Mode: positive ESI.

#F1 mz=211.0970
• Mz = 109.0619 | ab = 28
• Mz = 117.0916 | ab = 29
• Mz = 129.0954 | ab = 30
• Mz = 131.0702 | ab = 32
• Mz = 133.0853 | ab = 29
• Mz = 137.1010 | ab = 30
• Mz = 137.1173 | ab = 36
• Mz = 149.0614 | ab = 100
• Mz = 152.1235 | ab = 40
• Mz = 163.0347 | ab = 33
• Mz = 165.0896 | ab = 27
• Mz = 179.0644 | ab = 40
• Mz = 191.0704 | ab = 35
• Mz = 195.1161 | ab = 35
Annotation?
Tentative composition C11H15O4+. Another ion of the same compound would help confirm this. Much of the strong signal is not assigned to this ion. Retention time: 137 s.

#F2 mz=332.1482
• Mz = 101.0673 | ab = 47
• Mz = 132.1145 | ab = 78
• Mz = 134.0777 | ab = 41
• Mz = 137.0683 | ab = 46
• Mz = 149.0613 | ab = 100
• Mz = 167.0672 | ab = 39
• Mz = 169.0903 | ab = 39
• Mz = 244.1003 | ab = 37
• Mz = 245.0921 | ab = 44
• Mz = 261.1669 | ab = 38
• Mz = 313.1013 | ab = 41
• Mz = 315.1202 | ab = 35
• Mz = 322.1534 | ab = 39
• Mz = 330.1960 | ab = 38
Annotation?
Tentative composition C18H22NO5+. A better scan would help confirm this. Much of the strong signal is not assigned to this ion. Retention time: 121 s.

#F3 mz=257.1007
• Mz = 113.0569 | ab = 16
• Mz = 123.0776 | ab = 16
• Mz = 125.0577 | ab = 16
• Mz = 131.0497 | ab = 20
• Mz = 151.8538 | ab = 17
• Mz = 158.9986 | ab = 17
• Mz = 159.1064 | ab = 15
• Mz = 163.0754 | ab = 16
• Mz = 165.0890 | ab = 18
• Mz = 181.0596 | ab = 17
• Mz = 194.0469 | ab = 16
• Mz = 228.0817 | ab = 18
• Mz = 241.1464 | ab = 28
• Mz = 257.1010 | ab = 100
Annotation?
Mass differences fit C5H8O4 to 125.0577. No confident formula. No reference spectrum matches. Retention time: 142 s.

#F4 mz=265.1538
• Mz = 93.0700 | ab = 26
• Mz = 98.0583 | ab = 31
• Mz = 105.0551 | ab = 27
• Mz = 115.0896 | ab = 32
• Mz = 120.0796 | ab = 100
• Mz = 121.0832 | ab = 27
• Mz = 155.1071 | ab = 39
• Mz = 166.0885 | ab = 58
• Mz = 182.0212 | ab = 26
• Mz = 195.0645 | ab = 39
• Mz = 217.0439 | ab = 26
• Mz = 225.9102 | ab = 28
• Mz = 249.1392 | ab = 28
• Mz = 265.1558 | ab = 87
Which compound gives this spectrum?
By mass alone: 155.1071 C9H15O2+, 105.0551 C4H9O3+, 93.0700 C7H9+. No confident formula. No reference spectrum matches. Retention time: 126 s.

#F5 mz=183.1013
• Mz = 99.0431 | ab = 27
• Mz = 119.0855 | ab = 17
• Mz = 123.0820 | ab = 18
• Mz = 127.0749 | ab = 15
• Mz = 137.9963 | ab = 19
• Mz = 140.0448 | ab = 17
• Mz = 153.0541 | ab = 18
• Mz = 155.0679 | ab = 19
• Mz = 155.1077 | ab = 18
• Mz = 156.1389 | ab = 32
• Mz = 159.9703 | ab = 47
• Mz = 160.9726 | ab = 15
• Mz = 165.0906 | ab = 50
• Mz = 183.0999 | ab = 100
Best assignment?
Mass differences fit H2O to 165.0906, CH2O2 + H2O to 119.0855. By mass alone: 140.0448 C5H6N3O2+, 119.0855 C9H11+. No confident formula. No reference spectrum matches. Retention time: 128 s.

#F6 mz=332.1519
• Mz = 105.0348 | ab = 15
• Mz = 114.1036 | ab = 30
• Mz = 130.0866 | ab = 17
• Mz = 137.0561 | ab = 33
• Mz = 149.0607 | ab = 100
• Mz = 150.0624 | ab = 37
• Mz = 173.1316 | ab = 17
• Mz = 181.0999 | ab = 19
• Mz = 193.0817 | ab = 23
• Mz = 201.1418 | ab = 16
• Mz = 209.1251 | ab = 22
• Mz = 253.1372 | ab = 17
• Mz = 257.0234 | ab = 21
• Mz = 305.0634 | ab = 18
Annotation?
By mass alone: 130.0866 C6H12NO2+. No confident formula. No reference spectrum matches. Retention time: 124 s.

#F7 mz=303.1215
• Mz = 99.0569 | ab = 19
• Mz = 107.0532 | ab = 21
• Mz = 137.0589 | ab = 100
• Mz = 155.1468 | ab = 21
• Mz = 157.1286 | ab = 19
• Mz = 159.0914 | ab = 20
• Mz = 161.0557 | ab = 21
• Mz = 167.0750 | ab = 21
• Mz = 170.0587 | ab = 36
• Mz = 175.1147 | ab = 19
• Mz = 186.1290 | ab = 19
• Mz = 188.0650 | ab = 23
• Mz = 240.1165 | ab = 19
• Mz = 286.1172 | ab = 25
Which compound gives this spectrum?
Tentative composition C17H19O5+. A better scan would help confirm this. Much of the strong signal is not assigned to this ion. Retention time: 135 s.

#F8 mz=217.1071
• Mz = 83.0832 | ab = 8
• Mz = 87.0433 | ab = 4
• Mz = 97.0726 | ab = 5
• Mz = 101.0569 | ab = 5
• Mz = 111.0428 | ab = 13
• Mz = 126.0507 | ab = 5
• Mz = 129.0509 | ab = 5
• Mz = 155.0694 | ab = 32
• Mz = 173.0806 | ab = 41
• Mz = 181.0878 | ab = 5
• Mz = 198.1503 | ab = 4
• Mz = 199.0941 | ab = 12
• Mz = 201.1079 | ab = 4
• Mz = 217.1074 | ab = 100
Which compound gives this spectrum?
Tentative composition C10H17O5+. Retention time: 143 s.
Fragment ions: 217.1074 = C10H17O5+ precursor; 173.0806 = C8H13O4+; 155.0694 = C8H11O3+; 87.0433 = C4H7O2+
Structure candidates, most likely first: 0.06 Lactone G (AA-DEG), O=C1CCCCC(=O)OCCOCCO1 as [M+H]+; 0.04 6-[2-(2-hydroxyethoxy)ethoxy]-6-oxohexanoic acid, O=C(O)CCCCC(=O)OCCOCCO as [M+H-H2O]+; 0.90 none of these

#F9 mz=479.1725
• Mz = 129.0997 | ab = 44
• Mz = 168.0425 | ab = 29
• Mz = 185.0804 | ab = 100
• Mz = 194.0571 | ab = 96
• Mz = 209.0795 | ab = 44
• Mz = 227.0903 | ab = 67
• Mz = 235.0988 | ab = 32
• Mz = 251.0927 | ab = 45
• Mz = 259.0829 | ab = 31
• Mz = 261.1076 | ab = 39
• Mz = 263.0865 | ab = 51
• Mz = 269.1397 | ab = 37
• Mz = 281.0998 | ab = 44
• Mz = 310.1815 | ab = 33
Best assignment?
No confident formula. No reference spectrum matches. Retention time: 141 s.

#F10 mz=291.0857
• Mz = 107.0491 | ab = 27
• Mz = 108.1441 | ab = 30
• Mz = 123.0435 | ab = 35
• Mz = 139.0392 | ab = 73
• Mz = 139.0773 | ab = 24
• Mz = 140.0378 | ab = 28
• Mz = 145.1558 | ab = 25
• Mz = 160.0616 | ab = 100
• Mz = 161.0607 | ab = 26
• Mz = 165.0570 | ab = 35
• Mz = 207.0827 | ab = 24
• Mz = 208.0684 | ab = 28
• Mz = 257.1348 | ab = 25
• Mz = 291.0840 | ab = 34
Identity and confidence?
By mass alone: 160.0616 C7H6N5+, 139.0392 C7H7O3+, 107.0491 C7H7O+. No confident formula. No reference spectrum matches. Retention time: 133 s.

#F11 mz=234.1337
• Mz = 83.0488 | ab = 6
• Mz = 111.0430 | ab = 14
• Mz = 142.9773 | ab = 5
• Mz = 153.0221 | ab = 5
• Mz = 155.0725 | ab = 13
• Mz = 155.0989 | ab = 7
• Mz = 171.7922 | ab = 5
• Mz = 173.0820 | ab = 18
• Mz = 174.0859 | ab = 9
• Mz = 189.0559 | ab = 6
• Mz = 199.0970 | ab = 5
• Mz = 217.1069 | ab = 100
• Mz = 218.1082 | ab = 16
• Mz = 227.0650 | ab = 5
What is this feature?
Likely Lactone G (AA-DEG), O=C1CCCCC(=O)OCCOCCO1 (C10H16O5, [M+NH4]+). A better scan would help confirm this. Retention time: 142 s.
Fragment ions: 217.1069 = C10H17O5+; 199.0970 = C10H15O4+; 111.0430 = C6H7O2+; 83.0488 = C5H7O+
Structure candidates for C10H16O5 [M+NH4]+, most likely first: 0.85 Lactone G (AA-DEG), O=C1CCCCC(=O)OCCOCCO1; 0.15 none of these

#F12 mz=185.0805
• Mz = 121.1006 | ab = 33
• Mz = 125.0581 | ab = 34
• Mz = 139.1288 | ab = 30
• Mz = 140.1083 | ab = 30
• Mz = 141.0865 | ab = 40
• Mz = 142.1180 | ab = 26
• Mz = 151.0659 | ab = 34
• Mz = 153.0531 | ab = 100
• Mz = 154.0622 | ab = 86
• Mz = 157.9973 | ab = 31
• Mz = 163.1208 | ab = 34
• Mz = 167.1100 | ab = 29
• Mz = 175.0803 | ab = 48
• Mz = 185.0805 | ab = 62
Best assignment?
Ion formula C9H13O4+; adduct and structure open. A better scan would help confirm this. Much of the strong signal is not assigned to this ion. Retention time: 139 s.

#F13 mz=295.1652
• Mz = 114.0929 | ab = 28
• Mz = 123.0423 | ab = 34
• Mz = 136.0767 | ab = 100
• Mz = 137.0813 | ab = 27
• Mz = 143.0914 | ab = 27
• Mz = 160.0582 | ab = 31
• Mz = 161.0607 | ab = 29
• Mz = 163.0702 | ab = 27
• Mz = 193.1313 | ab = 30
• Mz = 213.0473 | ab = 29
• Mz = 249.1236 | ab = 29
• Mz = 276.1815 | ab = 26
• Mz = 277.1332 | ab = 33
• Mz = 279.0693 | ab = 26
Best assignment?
Mass differences fit C2H6O to 249.1236. No confident formula. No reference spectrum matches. Retention time: 135 s.

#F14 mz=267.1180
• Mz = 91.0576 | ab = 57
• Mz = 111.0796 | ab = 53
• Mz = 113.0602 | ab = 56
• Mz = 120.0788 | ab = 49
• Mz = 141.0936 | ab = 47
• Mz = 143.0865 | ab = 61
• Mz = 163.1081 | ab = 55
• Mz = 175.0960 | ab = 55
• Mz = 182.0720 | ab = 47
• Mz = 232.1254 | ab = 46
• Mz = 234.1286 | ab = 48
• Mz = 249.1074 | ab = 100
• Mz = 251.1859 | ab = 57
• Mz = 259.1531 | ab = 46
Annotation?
Mass differences fit H2O to 249.1074. By mass alone: 163.1081 C6H15N2O3+, 113.0602 C6H9O2+. No confident formula. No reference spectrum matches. Retention time: 146 s.

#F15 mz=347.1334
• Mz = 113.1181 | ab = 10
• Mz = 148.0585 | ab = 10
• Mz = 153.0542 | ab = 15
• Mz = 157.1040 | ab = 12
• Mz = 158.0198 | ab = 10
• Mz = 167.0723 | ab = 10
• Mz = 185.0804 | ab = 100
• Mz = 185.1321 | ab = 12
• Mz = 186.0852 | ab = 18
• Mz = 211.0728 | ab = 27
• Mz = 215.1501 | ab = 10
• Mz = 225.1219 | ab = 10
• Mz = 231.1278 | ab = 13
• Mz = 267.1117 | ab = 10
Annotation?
Tentative composition C15H23O9+. Retention time: 139 s.
Fragment ions: 185.0804 = C9H13O4+; 153.0542 = C8H9O3+

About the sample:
Source: Homo sapiens
MS platform: maXis
Run details: material: skin swab; method: C18 reverse phase, ESI positive, maXis; clinical group: psoriasis; extract: ethanol-water (1:1)
Dataset: Metabolites of psoriasis vs healthy skin Pilot study
Accession: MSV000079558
